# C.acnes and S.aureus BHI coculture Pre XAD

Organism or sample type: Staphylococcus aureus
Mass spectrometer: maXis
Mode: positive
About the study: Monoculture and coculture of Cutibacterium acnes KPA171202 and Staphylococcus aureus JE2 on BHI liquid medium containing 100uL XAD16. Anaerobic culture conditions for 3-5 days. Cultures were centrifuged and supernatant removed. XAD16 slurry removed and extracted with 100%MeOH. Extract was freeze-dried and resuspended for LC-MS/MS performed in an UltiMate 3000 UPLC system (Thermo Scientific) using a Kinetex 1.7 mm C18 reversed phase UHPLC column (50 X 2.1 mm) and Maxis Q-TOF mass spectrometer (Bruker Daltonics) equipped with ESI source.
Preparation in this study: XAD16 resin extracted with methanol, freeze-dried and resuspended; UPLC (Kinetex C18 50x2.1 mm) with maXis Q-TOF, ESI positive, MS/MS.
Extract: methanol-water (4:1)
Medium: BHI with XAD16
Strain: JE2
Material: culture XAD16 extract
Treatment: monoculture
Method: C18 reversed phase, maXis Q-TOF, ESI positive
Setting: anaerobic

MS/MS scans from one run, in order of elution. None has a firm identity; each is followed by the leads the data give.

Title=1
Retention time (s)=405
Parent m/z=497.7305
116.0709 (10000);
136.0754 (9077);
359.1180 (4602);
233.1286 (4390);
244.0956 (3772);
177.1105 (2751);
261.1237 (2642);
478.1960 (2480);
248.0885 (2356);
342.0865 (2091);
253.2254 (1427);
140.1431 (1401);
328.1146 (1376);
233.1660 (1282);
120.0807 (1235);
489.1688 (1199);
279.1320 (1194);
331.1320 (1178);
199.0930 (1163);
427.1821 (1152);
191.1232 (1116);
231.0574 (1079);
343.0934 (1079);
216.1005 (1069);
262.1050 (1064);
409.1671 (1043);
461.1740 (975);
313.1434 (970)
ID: By mass alone: 140.1431 C9H18N+, 120.0807 C8H10N+, 116.0709 C5H10NO2+. No confident formula. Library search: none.

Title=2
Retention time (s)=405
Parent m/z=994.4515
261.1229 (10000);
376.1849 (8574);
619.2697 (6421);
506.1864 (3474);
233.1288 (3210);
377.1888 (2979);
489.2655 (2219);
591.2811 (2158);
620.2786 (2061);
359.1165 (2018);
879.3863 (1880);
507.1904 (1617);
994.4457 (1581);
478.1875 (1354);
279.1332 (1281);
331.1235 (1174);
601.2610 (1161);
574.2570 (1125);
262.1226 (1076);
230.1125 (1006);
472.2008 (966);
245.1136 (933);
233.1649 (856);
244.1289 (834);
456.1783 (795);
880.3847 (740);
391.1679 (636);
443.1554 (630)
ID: Tentative composition C47H64N9O15+.
Fragment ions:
  230.1125: C7H14N6O3+•
  233.1288: C13H17N2O2+
  233.1649: C14H21N2O+
  244.1289: C10H18N3O4+
  261.1229: C14H17N2O3+
  279.1332: C14H19N2O4+
  359.1165: C8H19N6O10+
  376.1849: C15H22N9O3+
  879.3863: C42H55N8O13+
  994.4457: precursor

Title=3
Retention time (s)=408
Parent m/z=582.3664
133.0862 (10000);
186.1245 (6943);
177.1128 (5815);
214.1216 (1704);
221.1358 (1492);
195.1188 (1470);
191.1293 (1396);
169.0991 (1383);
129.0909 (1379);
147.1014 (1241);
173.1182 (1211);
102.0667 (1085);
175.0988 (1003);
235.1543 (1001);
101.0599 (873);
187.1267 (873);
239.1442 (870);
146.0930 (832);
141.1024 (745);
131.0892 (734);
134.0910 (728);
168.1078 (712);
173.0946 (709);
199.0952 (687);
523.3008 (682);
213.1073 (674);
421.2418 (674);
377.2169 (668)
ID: By mass alone: 141.1024 C7H13N2O+, 133.0862 C6H13O3+, 101.0599 C5H9O2+. Often a marker: 133.0862 (polyethylene glycol unit); isomers are possible. No confident formula. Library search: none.

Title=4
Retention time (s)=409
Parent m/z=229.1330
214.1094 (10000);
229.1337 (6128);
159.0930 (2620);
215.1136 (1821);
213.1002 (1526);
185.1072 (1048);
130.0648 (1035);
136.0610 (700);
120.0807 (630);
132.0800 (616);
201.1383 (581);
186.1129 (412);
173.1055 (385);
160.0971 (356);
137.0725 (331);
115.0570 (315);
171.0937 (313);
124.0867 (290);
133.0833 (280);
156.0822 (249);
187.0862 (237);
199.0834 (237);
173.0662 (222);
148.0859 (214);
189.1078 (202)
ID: Likely formula C14H16N2O ([M+H]+, ion C14H17N2O+). The call may need more than this one scan.
Fragment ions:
  120.0807: C8H10N+
  130.0648: C9H8N+ (C5H9NO lost)
  132.0800: C9H10N+ (C5H7NO lost)
  185.1072: C12H13N2+ (C2H4O lost)
  201.1383: C13H17N2+ (CO lost)
  214.1094: C13H14N2O+•
  229.1337: precursor
Possible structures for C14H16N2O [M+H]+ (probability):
  Aureusimine B, CC(C)c1ncc(Cc2ccccc2)[nH]c1=O 50%
  other 50%

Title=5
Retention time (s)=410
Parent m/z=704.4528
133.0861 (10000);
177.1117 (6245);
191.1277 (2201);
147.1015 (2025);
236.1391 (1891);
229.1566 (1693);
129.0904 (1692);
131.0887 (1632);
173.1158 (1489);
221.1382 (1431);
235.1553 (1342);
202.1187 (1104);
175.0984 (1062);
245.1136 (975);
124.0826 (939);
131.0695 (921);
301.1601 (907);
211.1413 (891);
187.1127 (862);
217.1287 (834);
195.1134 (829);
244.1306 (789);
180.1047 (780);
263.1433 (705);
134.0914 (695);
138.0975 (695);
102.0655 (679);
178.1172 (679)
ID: By mass alone: 147.1015 C7H15O3+, 133.0861 C6H13O3+. Often a marker: 133.0861 (polyethylene glycol unit); isomers are possible. No confident formula. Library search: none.

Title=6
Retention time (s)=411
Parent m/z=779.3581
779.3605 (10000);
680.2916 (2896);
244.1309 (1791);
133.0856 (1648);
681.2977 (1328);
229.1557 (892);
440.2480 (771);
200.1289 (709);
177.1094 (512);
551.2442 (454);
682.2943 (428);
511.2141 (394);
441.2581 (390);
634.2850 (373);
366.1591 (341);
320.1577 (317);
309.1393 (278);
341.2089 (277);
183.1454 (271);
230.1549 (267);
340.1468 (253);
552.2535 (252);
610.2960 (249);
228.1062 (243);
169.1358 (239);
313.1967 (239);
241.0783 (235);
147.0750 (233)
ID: Tentative composition C37H52N6NaO11+. Another ion of the same compound would help confirm this.
Fragment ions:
  200.1289: C10H18NO3+
  228.1062: C6H15N5NaO3+
  230.1549: C15H20NO+
  241.0783: C5H13N4O7+
  244.1309: C13H19NNaO2+
  779.3605: precursor

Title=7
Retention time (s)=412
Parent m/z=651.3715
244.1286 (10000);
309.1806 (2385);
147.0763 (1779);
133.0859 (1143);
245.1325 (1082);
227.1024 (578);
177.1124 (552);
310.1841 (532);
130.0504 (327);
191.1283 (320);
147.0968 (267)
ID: Tentative composition C31H51N6O9+. Another ion of the same compound would help confirm this.
Fragment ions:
  147.0763: C5H11N2O3+
  227.1024: C10H15N2O4+
  244.1286: C10H18N3O4+
  309.1806: C16H25N2O4+

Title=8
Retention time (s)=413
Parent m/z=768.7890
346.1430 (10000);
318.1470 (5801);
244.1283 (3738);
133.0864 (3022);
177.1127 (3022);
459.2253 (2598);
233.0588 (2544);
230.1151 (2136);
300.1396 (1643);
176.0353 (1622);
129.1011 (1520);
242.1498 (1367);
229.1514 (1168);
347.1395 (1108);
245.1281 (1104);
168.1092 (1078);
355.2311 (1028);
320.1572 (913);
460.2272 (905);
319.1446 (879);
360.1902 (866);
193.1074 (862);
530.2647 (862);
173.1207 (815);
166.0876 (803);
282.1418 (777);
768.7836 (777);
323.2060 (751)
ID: By mass alone: 133.0864 C6H13O3+. Often a marker: 133.0864 (polyethylene glycol unit); isomers are possible. No confident formula. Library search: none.
